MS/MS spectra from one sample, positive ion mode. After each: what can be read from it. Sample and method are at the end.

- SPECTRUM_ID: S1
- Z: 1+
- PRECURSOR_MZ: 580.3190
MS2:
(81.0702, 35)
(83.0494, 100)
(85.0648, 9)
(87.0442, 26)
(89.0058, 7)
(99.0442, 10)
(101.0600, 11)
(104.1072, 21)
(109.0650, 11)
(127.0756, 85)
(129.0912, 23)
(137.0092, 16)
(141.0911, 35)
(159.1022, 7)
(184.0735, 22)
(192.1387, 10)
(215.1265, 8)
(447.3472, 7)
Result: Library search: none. No formula scored well. Low-mass fragments fit 159.1022 C8H15O3+, 141.0911 C8H13O2+, 129.0912 C7H13O2+, 127.0756 C7H11O2+, 109.0650 C7H9O+, 104.1072 C5H14NO+, 101.0600 C5H9O2+, 99.0442 C5H7O2+, 87.0442 C4H7O2+, 85.0648 C5H9O+, 83.0494 C5H7O+, 81.0702 C6H9+. Possible markers: 104.1072 (choline). Observed at 466 s.

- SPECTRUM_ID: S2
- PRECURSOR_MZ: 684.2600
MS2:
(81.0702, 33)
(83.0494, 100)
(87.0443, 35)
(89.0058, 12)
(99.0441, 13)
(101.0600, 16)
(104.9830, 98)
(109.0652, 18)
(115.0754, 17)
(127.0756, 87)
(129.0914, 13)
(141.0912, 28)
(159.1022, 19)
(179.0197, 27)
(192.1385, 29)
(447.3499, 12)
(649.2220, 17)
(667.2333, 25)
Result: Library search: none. No formula scored well. Neutral losses: NH3 to 667.2333, H2O + NH3 to 649.2220. Low-mass fragments fit 159.1022 C8H15O3+, 141.0912 C8H13O2+, 129.0914 C7H13O2+, 127.0756 C7H11O2+, 115.0754 C6H11O2+, 109.0652 C7H9O+, 101.0600 C5H9O2+, 99.0441 C5H7O2+, 87.0443 C4H7O2+, 83.0494 C5H7O+, 81.0702 C6H9+. Observed at 466 s.

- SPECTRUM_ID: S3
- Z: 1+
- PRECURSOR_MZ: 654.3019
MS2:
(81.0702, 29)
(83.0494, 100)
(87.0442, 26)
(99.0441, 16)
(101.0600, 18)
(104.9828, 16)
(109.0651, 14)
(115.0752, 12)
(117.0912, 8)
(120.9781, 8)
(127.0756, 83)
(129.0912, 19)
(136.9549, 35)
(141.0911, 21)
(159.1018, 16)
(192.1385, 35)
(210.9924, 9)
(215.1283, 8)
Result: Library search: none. No formula scored well. Low-mass fragments fit 159.1018 C8H15O3+, 141.0911 C8H13O2+, 129.0912 C7H13O2+, 127.0756 C7H11O2+, 117.0912 C6H13O2+, 115.0752 C6H11O2+, 109.0651 C7H9O+, 101.0600 C5H9O2+, 99.0441 C5H7O2+, 87.0442 C4H7O2+, 83.0494 C5H7O+, 81.0702 C6H9+. Observed at 466 s.

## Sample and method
Source given for the study: environmental samples
Instrument: Q Exactive
Study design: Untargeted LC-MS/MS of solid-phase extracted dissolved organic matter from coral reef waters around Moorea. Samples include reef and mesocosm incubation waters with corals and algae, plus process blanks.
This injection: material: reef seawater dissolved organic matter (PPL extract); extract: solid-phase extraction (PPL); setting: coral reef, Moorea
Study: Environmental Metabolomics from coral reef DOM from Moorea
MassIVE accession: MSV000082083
